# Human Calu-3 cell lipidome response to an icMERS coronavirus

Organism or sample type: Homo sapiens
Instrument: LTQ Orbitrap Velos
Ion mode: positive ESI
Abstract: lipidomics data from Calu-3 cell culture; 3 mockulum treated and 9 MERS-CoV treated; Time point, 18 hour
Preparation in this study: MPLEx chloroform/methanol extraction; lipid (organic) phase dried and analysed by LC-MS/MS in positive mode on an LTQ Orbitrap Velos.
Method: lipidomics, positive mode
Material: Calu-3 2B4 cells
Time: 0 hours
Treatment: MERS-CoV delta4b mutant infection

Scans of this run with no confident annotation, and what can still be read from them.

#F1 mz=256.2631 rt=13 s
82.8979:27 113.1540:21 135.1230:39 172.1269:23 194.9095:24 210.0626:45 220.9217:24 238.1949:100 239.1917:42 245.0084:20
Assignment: Tentative composition C16H34NO+. Much of the strong signal is not assigned to this ion.

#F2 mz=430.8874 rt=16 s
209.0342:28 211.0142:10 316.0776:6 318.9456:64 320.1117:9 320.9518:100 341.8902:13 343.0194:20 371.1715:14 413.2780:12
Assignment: Likely inorganic or metal-containing ion. A better scan would help confirm this. Confidence 0.78.

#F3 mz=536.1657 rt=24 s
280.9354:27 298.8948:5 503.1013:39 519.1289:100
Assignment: Likely siloxane background ion. A better scan would help confirm this. Confidence 0.93.

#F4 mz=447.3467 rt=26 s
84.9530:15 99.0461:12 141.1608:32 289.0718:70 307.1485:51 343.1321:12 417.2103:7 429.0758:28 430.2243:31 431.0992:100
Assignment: Tentative composition C28H47O4+. A better scan would help confirm this. Much of the strong signal is not assigned to this ion.

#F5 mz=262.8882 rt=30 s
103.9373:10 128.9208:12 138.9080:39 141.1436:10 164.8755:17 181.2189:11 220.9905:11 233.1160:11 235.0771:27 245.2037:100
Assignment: Likely inorganic or metal-containing ion. A better scan would help confirm this. Confidence 0.78.

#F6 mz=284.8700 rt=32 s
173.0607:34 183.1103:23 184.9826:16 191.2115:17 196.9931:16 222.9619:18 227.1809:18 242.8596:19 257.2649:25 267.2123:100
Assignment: Likely inorganic or metal-containing ion. A better scan would help confirm this. Confidence 0.78.

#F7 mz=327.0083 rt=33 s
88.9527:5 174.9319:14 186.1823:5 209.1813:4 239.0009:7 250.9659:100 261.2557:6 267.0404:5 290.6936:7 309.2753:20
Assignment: Tentative composition C9H19Cl3O4P+. A better scan would help confirm this.

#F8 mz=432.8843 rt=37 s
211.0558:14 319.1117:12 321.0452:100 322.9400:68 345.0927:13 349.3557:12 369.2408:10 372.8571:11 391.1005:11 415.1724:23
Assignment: Likely inorganic or metal-containing ion. A better scan would help confirm this. Confidence 0.78.

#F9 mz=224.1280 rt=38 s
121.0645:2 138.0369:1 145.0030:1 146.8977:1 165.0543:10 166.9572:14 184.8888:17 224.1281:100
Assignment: Mass differences fit C3H9N to 165.0543. Fragments with one fitting formula: 121.0645 C8H9O+. Formula: undetermined. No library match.

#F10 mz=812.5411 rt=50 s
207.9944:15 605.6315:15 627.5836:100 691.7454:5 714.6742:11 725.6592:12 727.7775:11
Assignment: A weak lead: PS 38:4, C44H78NO10P, [M+H]+. A better scan would help confirm this. Confidence 0.66.

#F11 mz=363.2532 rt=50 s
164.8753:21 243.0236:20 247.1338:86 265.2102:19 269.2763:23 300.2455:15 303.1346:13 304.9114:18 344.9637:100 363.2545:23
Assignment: Tentative composition C22H35O4+. A better scan would help confirm this. Much of the strong signal is not assigned to this ion.

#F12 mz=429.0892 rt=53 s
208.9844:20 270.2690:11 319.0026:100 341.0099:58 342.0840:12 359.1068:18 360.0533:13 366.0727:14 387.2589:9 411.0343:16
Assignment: Likely siloxane background ion. A better scan would help confirm this. Confidence 0.93.

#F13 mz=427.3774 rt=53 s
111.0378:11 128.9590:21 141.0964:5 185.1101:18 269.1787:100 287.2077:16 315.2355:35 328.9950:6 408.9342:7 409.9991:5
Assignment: Tentative composition C26H51O4+. A better scan would help confirm this. Much of the strong signal is not assigned to this ion.

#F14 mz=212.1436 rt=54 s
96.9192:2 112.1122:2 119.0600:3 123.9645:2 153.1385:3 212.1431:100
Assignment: Tentative composition C15H18N+. A better scan would help confirm this.

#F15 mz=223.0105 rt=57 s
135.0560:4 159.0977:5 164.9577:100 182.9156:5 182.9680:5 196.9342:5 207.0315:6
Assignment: Likely inorganic or metal-containing ion. A better scan would help confirm this. Confidence 0.74.

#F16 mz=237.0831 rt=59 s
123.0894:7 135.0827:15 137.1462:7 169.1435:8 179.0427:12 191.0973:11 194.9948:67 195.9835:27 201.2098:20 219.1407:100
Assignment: Probably not a sample metabolite as such: calcium adduct ion, CaC8H21O3S+. A better scan would help confirm this. Confidence 0.91.

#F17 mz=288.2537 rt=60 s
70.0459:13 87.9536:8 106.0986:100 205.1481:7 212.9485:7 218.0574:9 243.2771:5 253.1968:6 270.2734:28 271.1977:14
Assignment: Tentative composition C16H34NO3+. A better scan would help confirm this. Much of the strong signal is not assigned to this ion.

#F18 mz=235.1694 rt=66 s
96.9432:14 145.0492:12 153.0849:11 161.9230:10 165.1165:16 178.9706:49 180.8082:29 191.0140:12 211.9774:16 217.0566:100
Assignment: Tentative composition C15H23O2+. A better scan would help confirm this. Much of the strong signal is not assigned to this ion.

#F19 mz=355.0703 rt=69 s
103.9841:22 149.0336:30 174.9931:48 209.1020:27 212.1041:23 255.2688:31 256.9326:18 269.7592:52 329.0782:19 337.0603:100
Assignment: Likely siloxane background ion. A better scan would help confirm this. Confidence 0.93.

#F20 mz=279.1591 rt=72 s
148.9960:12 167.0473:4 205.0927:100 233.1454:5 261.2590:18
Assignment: The ion is C16H23O4+. A better scan would help confirm this. Much of the strong signal is not assigned to this ion.

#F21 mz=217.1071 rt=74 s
95.0328:2 101.0594:2[C5H9O2+] 111.0439:9[C6H7O2+] 155.0703:41[C8H11O3+] 173.0807:28[C8H13O4+] 183.0379:2 199.0952:5 217.1073:100[C10H17O5+ precursor]
Assignment: Tentative composition C10H17O5+. The call may need more than this one scan. Confidence 0.72.
Possible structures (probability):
bis(2-hydroxyethyl) hexanedioate, O=C(CCCCC(=O)OCCO)OCCO as [M+H-H2O]+: 9%
Lactone G (AA-DEG), O=C1CCCCC(=O)OCCOCCO1 as [M+H]+: 9%
6-[2-(2-hydroxyethoxy)ethoxy]-6-oxohexanoic acid, O=C(O)CCCCC(=O)OCCOCCO as [M+H-H2O]+: 6%
none of these: 76%

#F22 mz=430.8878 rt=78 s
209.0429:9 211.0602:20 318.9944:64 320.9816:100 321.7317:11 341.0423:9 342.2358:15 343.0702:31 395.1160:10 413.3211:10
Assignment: Likely inorganic or metal-containing ion. A better scan would help confirm this. Confidence 0.77.

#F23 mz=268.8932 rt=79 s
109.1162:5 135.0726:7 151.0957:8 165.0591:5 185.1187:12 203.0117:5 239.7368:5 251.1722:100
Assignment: Likely inorganic or metal-containing ion. A better scan would help confirm this. Confidence 0.78.

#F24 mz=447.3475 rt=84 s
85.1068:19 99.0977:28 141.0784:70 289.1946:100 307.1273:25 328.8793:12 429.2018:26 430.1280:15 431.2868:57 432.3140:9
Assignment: Tentative composition C28H47O4+. A better scan would help confirm this. Much of the strong signal is not assigned to this ion.

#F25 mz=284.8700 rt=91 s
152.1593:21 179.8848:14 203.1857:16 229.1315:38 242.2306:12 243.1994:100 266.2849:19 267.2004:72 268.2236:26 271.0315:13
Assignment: Likely inorganic or metal-containing ion. A better scan would help confirm this. Confidence 0.78.

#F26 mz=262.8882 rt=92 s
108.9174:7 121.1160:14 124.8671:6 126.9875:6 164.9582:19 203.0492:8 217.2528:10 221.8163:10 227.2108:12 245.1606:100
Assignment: Likely inorganic or metal-containing ion. A better scan would help confirm this. Confidence 0.78.

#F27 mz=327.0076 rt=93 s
90.9260:5 98.9840:100 111.8751:6 164.9231:29 174.9919:35 183.9398:6 186.9122:26 212.9012:5 250.9990:9[C6H14Cl2O4P+] 260.8786:8
Assignment: Tentative composition C9H19Cl3O4P+. Likely class: Organic phosphoric acids and derivatives. Confidence 0.57.
Possible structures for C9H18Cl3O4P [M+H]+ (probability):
Tris(1-chloro-2-propyl)phosphate, CC(CCl)OP(=O)(OC(C)CCl)OC(C)CCl: 20%
none of these: 80%

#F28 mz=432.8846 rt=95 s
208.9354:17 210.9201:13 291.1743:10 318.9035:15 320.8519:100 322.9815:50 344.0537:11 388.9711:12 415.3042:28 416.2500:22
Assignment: Likely inorganic or metal-containing ion. A better scan would help confirm this. Confidence 0.78.

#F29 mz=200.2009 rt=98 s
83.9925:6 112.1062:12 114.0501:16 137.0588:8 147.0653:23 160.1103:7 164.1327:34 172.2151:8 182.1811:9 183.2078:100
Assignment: Tentative composition C12H26NO+. Much of the strong signal is not assigned to this ion.

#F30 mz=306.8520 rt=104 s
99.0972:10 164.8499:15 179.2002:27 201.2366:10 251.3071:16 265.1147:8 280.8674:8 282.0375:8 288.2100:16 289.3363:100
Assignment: Likely inorganic or metal-containing ion. A better scan would help confirm this. Confidence 0.78.

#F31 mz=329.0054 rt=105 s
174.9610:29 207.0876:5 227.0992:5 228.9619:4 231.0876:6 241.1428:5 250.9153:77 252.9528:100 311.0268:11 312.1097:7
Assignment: Likely inorganic or metal-containing ion. A better scan would help confirm this. Confidence 0.78.

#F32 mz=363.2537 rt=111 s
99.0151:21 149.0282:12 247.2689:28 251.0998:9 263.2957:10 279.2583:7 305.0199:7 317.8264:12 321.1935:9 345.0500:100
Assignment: Tentative composition C22H35O4+. A better scan would help confirm this. Much of the strong signal is not assigned to this ion.

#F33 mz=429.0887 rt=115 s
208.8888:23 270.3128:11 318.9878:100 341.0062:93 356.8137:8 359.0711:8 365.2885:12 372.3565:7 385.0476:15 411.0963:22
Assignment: Likely siloxane background ion. A better scan would help confirm this. Confidence 0.93.

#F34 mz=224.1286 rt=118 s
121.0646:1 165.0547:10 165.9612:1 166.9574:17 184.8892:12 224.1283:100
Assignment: Mass differences fit C3H9N to 165.0547. Fragments with one fitting formula: 121.0646 C8H9O+. Formula: undetermined. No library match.
